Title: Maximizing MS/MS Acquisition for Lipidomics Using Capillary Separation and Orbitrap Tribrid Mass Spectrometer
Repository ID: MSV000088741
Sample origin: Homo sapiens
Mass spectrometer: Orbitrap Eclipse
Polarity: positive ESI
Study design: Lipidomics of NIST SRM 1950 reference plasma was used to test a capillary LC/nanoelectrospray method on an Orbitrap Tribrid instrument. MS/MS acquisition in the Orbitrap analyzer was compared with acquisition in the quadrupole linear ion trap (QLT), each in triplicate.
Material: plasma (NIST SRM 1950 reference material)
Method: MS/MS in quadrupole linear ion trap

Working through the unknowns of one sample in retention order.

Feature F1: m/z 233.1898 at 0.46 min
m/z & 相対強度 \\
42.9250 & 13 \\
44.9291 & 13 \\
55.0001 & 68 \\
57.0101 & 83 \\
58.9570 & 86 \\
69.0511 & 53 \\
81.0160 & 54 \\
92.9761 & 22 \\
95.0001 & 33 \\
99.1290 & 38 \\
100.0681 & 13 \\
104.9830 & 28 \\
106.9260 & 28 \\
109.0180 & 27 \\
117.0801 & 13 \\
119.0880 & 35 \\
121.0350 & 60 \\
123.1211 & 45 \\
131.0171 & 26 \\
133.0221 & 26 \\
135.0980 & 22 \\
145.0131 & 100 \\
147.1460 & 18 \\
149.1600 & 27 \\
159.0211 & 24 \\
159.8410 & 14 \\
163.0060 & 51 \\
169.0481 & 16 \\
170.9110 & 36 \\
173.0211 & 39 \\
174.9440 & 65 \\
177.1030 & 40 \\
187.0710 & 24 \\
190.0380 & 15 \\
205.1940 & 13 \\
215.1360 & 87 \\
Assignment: Precursor loses CO to 205.1940.

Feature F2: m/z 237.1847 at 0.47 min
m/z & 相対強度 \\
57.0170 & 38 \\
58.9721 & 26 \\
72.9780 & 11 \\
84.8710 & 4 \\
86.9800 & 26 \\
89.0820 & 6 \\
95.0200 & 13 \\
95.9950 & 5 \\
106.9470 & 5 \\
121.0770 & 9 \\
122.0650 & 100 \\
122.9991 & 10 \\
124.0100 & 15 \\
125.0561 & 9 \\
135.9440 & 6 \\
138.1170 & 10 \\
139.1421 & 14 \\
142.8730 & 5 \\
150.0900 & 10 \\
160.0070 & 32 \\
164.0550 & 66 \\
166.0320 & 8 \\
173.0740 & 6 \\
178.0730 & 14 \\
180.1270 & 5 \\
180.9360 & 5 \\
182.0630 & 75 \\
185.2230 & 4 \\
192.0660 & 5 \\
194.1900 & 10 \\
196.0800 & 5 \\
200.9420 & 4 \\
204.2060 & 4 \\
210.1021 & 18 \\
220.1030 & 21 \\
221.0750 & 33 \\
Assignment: Ion formula probably C15H25O2+. Much of the strong signal is not assigned to this ion.

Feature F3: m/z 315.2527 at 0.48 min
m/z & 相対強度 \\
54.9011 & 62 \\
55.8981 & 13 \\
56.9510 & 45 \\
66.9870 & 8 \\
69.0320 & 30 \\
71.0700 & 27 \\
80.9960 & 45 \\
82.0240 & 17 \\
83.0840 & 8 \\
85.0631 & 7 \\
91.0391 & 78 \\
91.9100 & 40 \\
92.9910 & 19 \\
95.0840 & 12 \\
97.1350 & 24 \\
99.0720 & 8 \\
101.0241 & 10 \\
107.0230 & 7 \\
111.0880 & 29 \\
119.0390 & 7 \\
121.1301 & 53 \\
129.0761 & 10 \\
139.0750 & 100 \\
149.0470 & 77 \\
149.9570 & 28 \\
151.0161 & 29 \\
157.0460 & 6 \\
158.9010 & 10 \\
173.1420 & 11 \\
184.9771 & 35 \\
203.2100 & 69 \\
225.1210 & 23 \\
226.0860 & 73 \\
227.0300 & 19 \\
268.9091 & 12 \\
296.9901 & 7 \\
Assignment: Ion formula probably C18H35O4+. Much of the strong signal is not assigned to this ion.

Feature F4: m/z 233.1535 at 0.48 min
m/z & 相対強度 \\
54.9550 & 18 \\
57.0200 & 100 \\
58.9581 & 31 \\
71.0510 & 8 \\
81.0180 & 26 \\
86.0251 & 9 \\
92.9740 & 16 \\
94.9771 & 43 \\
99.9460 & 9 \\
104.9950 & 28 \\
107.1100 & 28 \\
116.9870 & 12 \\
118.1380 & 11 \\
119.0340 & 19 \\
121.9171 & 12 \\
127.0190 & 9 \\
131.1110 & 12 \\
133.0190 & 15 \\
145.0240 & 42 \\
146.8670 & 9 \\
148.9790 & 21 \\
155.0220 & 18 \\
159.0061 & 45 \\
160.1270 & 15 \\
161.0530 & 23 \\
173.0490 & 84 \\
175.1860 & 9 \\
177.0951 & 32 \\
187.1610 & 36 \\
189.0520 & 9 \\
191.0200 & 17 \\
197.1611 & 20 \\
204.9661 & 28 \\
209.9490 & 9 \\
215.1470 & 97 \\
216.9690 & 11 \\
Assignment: Ion formula probably C15H21O2+. This scan alone may not settle the call. Much of the strong signal is not assigned to this ion.

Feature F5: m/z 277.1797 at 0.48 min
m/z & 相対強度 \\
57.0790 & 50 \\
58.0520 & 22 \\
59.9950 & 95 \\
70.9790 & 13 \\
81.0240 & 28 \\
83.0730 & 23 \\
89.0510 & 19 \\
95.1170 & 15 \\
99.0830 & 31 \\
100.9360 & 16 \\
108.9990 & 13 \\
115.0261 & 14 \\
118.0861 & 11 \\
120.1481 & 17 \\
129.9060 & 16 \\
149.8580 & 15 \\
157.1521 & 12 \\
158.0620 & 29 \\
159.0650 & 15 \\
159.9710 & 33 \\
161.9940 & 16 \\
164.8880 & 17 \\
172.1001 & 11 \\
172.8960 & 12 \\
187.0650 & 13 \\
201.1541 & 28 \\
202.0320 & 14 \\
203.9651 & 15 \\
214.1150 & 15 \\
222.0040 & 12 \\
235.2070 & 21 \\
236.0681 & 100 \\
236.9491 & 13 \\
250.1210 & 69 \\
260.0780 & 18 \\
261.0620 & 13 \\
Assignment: Unassigned.

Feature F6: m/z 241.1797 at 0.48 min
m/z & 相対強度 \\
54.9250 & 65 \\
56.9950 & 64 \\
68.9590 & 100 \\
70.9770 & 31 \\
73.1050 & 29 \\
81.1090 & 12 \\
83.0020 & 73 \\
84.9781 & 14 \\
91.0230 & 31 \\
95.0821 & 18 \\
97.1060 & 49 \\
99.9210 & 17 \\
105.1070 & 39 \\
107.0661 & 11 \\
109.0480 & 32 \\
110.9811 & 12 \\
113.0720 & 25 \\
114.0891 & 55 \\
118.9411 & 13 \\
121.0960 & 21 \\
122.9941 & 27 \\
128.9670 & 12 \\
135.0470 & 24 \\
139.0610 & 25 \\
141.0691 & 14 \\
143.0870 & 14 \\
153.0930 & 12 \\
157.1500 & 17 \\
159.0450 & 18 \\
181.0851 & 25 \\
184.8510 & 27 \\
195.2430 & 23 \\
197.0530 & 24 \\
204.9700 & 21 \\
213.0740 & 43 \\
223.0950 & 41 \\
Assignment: Ion formula probably C14H25O3+. The call may need more than this one scan. Much of the strong signal is not assigned to this ion.

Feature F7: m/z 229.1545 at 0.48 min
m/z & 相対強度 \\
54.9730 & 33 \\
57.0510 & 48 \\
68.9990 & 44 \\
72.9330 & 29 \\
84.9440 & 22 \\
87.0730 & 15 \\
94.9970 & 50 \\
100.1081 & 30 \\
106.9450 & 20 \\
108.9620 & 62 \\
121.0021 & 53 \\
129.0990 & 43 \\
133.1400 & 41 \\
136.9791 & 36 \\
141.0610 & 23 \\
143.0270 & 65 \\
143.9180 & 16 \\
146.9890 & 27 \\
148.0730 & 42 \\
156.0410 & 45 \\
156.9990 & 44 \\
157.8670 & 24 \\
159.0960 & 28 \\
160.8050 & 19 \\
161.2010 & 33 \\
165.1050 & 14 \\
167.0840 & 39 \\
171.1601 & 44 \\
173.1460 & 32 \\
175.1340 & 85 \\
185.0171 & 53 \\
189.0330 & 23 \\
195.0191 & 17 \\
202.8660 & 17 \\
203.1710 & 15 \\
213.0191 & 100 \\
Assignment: Ion formula probably C11H21N2O3+. This scan alone may not settle the call. Much of the strong signal is not assigned to this ion.

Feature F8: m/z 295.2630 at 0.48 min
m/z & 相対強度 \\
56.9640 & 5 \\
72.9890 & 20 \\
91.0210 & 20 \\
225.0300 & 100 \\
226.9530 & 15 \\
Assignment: Likely siloxane background ion. This scan alone may not settle the call.

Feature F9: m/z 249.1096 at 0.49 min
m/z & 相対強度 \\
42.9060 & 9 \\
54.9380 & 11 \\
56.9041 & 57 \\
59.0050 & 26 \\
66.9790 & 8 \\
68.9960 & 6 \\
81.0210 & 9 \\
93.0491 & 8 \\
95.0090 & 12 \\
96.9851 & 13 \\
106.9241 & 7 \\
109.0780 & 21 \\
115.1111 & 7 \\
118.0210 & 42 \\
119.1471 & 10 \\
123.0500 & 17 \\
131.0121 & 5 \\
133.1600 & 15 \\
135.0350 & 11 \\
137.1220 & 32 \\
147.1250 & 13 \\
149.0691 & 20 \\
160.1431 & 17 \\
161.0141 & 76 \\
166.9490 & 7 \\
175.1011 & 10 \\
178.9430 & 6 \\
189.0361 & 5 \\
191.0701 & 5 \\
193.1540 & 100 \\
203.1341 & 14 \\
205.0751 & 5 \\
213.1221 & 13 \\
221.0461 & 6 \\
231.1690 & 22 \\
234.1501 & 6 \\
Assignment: The ion is C12H18NaO4+. Another ion of the same compound would help confirm this. Much of the strong signal is not assigned to this ion.

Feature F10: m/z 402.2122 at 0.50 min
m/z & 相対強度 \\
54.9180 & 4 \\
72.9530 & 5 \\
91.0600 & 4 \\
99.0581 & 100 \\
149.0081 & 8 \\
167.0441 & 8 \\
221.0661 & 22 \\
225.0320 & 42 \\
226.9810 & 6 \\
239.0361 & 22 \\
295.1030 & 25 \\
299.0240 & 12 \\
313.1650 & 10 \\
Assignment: Ion formula probably C19H32NO8+. This scan alone may not settle the call. Much of the strong signal is not assigned to this ion.

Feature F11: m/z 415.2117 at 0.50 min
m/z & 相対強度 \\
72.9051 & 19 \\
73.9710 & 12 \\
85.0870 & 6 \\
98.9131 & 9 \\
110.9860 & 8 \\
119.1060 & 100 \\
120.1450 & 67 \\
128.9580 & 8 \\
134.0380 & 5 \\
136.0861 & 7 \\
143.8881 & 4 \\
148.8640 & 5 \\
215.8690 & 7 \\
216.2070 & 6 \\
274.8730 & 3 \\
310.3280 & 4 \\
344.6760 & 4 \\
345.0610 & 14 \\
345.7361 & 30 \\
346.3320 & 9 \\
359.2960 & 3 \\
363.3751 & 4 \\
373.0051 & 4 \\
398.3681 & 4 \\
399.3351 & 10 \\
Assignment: Not annotated.

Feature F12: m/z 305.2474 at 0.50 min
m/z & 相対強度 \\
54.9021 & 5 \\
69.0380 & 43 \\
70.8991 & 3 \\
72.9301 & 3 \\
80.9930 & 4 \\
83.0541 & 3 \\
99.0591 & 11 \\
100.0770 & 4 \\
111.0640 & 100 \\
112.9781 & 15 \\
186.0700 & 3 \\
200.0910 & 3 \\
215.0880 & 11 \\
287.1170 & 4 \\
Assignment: Ion formula probably C20H33O2+. Much of the strong signal is not assigned to this ion.

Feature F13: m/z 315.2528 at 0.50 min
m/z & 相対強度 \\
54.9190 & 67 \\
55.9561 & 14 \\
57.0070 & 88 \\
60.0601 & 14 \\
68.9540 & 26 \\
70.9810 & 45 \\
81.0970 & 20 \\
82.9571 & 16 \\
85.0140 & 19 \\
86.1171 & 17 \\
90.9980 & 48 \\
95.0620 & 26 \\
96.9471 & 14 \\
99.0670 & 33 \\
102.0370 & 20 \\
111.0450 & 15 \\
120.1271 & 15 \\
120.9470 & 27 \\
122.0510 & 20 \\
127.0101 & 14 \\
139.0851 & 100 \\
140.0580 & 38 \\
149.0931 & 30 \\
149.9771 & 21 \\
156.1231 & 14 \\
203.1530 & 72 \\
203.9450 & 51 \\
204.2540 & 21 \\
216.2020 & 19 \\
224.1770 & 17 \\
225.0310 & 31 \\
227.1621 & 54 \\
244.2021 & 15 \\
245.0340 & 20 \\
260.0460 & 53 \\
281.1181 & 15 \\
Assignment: Ion formula probably C18H35O4+. This scan alone may not settle the call. Much of the strong signal is not assigned to this ion.

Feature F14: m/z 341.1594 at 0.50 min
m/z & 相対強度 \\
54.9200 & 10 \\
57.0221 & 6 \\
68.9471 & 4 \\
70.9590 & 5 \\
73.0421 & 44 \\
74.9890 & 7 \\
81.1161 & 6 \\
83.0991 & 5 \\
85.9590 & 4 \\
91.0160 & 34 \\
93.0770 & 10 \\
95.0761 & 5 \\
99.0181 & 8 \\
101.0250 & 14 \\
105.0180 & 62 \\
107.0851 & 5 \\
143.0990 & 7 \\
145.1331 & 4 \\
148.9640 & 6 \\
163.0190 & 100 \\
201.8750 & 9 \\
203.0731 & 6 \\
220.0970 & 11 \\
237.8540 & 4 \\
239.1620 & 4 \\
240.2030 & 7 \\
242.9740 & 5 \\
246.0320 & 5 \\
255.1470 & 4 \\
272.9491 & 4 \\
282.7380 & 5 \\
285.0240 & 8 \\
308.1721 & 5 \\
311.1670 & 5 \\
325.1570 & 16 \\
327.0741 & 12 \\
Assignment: Unknown.

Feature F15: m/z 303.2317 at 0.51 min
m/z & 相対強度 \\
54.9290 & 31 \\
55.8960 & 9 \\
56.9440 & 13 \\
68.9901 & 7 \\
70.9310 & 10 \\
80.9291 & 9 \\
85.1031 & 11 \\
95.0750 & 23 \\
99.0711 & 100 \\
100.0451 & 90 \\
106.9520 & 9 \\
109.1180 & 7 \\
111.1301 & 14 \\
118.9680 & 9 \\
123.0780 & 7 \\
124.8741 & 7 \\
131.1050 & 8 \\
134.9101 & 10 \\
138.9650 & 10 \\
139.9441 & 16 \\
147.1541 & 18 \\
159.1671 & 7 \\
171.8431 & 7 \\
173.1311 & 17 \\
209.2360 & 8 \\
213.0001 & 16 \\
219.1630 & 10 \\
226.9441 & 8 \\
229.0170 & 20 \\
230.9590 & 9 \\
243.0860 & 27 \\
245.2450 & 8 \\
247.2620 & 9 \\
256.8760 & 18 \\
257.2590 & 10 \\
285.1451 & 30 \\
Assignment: Ion formula probably C20H31O2+. Much of the strong signal is not assigned to this ion.

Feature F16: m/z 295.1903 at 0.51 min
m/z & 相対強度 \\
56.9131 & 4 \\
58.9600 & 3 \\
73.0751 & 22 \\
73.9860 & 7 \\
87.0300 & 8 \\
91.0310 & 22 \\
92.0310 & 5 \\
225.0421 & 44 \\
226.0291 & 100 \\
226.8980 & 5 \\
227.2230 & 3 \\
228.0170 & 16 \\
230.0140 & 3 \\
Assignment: Likely siloxane background ion. This scan alone may not settle the call.
